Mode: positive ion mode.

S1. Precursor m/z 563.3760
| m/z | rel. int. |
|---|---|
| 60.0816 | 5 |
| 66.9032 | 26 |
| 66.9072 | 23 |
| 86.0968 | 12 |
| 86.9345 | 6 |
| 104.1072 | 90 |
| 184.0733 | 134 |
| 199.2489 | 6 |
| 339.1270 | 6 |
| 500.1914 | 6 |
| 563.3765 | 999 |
By mass alone: 104.1072 C5H14NO+, 86.0968 C5H12N+. Often a marker: 104.1072 (choline); isomers are possible. Elutes at 1008 s.

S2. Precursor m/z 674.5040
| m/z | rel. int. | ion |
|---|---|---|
| 57.0706 | 229 | C4H9+ |
| 59.0500 | 999 | C3H7O+ |
| 67.0092 | 52 |  |
| 71.0860 | 256 | C5H11+ |
| 85.1015 | 112 | C6H13+ |
| 87.0446 | 64 | C4H7O2+ |
| 89.0600 | 613 | C4H9O2+ |
| 90.9766 | 58 |  |
| 91.0660 | 43 |  |
| 104.1073 | 287 |  |
| 117.0911 | 362 | C6H13O2+ |
| 125.9209 | 63 |  |
| 157.8260 | 49 |  |
| 228.1784 | 51 |  |
| 348.9896 | 59 |  |
| 421.0943 | 52 |  |
| 464.7013 | 64 |  |
Tentative composition C33H72NO12+. Class: Organooxygen compounds. Estimated probability 0.77. Elutes at 1014 s.

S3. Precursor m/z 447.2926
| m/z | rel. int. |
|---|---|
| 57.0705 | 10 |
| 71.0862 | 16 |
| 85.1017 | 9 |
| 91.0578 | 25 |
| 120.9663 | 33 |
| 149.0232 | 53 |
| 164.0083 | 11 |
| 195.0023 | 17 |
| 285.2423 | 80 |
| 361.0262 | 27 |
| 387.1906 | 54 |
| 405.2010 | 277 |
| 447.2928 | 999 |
Tentative composition C21H44NaO8+. This ion alone may not settle the call. Elutes at 1008 s.

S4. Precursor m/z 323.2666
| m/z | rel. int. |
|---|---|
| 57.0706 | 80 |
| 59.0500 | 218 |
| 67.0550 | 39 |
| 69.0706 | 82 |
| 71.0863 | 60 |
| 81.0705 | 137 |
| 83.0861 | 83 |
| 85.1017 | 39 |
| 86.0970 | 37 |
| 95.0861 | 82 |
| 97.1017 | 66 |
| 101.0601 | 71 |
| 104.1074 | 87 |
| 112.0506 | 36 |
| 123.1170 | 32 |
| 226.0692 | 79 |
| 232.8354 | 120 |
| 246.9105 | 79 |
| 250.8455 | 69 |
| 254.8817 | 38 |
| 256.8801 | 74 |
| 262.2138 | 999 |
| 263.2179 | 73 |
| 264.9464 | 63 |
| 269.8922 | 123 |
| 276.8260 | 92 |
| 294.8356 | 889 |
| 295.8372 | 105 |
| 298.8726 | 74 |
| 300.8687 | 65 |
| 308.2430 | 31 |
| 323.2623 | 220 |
By mass alone: 104.1074 C5H14NO+, 101.0601 C5H9O2+, 97.1017 C7H13+, 95.0861 C7H11+, 83.0861 C6H11+, 81.0705 C6H9+, 71.0863 C5H11+, 69.0706 C5H9+, 57.0706 C4H9+. Elutes at 1009 s.

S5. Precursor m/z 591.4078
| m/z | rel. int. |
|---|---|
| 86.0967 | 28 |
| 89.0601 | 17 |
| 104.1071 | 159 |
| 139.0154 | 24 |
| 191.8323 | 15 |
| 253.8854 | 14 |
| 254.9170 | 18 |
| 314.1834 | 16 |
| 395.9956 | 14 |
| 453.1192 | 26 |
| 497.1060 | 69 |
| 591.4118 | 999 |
By mass alone: 104.1071 C5H14NO+, 89.0601 C4H9O2+, 86.0967 C5H12N+. Often a marker: 104.1071 (choline), 86.0967 (leucine or isoleucine immonium); isomers are possible. Elutes at 1011 s.

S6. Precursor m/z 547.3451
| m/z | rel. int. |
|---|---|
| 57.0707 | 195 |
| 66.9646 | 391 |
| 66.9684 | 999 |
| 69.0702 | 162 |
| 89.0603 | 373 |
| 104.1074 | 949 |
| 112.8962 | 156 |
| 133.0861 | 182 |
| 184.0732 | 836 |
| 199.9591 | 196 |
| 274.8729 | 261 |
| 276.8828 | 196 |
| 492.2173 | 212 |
By mass alone: 133.0861 C6H13O3+, 104.1074 C5H14NO+, 89.0603 C4H9O2+, 69.0702 C5H9+, 57.0707 C4H9+. Often a marker: 133.0861 (polyethylene glycol unit), 104.1074 (choline), 89.0603 (polyethylene glycol unit); isomers are possible. Elutes at 1011 s.

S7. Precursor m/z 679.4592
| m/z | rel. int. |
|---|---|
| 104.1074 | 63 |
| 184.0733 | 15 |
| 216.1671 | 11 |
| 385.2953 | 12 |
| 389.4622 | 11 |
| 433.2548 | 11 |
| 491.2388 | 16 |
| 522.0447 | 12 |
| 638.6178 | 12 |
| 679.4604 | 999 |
Tentative composition C33H68NaO12+. This ion alone may not settle the call. Elutes at 1011 s.

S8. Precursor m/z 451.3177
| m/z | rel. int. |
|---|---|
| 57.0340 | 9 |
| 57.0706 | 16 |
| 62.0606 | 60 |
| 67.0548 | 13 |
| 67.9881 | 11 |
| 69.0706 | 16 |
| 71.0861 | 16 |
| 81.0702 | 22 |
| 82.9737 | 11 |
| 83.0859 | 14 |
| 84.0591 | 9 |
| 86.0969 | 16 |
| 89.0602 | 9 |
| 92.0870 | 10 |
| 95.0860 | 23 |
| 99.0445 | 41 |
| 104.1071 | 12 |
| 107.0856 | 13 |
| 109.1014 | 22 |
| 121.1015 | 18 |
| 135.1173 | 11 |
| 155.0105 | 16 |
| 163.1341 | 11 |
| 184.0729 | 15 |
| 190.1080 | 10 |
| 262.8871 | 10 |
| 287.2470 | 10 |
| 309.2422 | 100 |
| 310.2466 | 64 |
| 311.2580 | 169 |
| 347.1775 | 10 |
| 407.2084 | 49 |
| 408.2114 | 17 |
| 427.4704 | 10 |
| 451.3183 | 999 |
By mass alone: 135.1173 C10H15+, 121.1015 C9H13+, 109.1014 C8H13+, 107.0856 C8H11+, 104.1071 C5H14NO+, 99.0445 C5H7O2+, 95.0860 C7H11+, 89.0602 C4H9O2+, 86.0969 C5H12N+, 83.0859 C6H11+, 81.0702 C6H9+, 71.0861 C5H11+, 69.0706 C5H9+, 67.0548 C5H7+, 62.0606 C2H8NO+, 57.0706 C4H9+, 57.0340 C3H5O+. Elutes at 1019 s.

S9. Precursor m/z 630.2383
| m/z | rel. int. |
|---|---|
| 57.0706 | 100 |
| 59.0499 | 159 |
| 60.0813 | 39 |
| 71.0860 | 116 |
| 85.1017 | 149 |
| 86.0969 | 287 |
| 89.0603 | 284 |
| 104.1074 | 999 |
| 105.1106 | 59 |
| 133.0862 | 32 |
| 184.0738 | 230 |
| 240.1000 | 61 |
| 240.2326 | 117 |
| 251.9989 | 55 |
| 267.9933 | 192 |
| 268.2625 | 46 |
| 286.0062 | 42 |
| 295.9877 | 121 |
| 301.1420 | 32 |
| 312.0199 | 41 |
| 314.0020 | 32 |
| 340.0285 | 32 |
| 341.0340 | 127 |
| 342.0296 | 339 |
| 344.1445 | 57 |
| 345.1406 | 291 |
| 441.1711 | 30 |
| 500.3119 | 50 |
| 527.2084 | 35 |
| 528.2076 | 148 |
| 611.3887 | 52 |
By mass alone: 104.1074 C5H14NO+, 89.0603 C4H9O2+, 86.0969 C5H12N+, 85.1017 C6H13+, 71.0860 C5H11+, 59.0499 C3H7O+, 57.0706 C4H9+. Often a marker: 104.1074 (choline), 89.0603 (polyethylene glycol unit); isomers are possible. Elutes at 1011 s.

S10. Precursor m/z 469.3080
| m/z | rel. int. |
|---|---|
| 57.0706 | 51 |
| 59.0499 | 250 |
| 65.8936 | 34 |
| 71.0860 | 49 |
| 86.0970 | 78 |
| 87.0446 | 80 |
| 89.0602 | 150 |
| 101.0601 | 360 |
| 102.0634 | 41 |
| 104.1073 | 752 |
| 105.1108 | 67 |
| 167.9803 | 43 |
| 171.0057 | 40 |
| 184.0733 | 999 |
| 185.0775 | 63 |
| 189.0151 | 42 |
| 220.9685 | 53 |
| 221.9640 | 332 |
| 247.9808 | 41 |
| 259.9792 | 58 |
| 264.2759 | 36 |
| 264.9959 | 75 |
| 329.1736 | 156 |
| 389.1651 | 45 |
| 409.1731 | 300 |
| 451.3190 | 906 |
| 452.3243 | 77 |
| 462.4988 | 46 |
By mass alone: 104.1073 C5H14NO+, 101.0601 C5H9O2+, 89.0602 C4H9O2+, 87.0446 C4H7O2+, 86.0970 C5H12N+, 59.0499 C3H7O+, 57.0706 C4H9+. Often a marker: 104.1073 (choline), 89.0602 (polyethylene glycol unit); isomers are possible. Elutes at 1009 s.

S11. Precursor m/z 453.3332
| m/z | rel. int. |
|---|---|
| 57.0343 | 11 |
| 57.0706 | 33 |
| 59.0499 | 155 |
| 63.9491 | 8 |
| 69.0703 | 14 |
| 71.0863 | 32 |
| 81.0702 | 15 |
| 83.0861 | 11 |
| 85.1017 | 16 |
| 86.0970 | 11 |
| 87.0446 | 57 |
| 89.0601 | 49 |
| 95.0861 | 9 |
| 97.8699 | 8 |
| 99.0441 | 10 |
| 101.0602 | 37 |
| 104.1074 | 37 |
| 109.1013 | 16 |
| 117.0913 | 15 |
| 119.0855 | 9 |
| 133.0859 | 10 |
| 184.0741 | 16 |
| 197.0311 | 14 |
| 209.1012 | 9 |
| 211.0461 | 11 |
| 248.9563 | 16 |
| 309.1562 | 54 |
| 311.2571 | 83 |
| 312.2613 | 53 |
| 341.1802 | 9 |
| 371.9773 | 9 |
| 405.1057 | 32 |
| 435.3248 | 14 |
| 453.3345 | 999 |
By mass alone: 119.0855 C9H11+, 117.0913 C6H13O2+, 109.1013 C8H13+, 104.1074 C5H14NO+, 101.0602 C5H9O2+, 99.0441 C5H7O2+, 95.0861 C7H11+, 89.0601 C4H9O2+, 87.0446 C4H7O2+, 86.0970 C5H12N+, 85.1017 C6H13+, 83.0861 C6H11+, 81.0702 C6H9+, 71.0863 C5H11+, 69.0703 C5H9+, 57.0706 C4H9+. Often a marker: 104.1074 (choline), 89.0601 (polyethylene glycol unit); isomers are possible. Elutes at 1004 s.

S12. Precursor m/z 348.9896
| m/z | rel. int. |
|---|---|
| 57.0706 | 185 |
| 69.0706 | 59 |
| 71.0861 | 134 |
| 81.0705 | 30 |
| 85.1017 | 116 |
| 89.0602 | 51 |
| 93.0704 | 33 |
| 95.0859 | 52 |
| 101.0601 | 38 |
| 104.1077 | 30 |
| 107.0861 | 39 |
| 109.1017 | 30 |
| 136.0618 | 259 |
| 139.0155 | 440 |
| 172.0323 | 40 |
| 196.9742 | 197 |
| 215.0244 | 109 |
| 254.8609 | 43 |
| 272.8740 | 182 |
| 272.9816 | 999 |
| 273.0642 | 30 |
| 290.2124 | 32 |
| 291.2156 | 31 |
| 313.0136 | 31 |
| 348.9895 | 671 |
Composition C9H18Cl3NaO4P+; not identified further. Elutes at 1018 s.

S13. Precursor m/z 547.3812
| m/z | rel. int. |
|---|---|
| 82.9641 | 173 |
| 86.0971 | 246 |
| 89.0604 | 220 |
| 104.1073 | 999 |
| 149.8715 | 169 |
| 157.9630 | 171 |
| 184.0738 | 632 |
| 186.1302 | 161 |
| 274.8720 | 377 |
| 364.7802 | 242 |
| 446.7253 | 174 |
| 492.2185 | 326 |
By mass alone: 104.1073 C5H14NO+, 89.0604 C4H9O2+, 86.0971 C5H12N+. Often a marker: 104.1073 (choline), 89.0604 (polyethylene glycol unit); isomers are possible. Elutes at 1006 s.

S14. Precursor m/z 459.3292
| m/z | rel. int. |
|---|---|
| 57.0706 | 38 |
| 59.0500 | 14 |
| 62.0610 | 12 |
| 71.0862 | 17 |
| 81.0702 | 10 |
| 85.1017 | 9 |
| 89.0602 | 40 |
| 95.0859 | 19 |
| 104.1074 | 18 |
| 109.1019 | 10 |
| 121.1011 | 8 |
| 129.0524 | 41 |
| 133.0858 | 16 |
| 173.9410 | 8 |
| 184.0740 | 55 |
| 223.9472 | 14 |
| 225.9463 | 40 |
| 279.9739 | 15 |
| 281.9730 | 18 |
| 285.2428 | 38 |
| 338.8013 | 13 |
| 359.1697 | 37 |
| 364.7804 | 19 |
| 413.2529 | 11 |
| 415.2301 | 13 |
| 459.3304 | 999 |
By mass alone: 121.1011 C9H13+, 109.1019 C8H13+, 104.1074 C5H14NO+, 95.0859 C7H11+, 89.0602 C4H9O2+, 85.1017 C6H13+, 81.0702 C6H9+, 71.0862 C5H11+, 57.0706 C4H9+. Often a marker: 104.1074 (choline), 89.0602 (polyethylene glycol unit); isomers are possible. Elutes at 1013 s.

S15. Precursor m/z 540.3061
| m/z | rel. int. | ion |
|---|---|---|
| 59.0499 | 58 | C3H7O+ |
| 66.9870 | 32 |  |
| 86.0969 | 276 | C5H12N+ |
| 93.0705 | 37 |  |
| 95.0861 | 40 |  |
| 104.1073 | 50 | C5H14NO+ |
| 107.0858 | 32 |  |
| 129.0550 | 35 |  |
| 146.9817 | 999 | C2H5NaO4P+ |
| 177.1637 | 47 | C13H21+ |
| 243.2113 | 47 | C18H27+ |
| 335.2577 | 202 |  |
| 357.2397 | 174 | C21H34NaO3+ (loss of C5H14NO4P) |
| 481.2327 | 265 | C23H39NaO7P+ (loss of C3H9N) |
A weak lead: LPC 18:3, C26H48NO7P, [M+Na]+. Estimated probability 0.63. Elutes at 1016 s.

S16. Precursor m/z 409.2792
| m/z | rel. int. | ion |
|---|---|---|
| 57.0705 | 68 | C4H9+ |
| 59.0500 | 180 | C3H7O+ |
| 71.0862 | 60 | C5H11+ |
| 81.0704 | 30 |  |
| 95.0860 | 59 | C7H11+ |
| 101.0601 | 999 | C5H9O2+ |
| 109.1016 | 66 | C8H13+ |
| 149.1328 | 53 | C11H17+ |
| 155.0105 | 57 |  |
| 163.1483 | 52 | C12H19+ |
| 283.2060 | 33 |  |
Ion C20H41O8+, likely [M+H]+ of C20H40O8; structure open. Estimated probability 0.71. Elutes at 1020 s.
Chance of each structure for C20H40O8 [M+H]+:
- 5% CC(=O)OCC(C)OCC(C)OCC(C)OCC(C)OCC(C)OCC(C)O (in silico)
- 5% CC(=O)OC(C)COC(C)COC(C)COC(C)COC(C)COC(C)CO (in silico)
- 90% something else

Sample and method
Sample origin: Bathymodiolus azoricus
Mass spectrometer: Q Exactive
Preparation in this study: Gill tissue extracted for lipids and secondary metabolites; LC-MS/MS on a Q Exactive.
Material: gill tissue
Project: Bathymodiolus comp
Keywords: metabolomics
Accession: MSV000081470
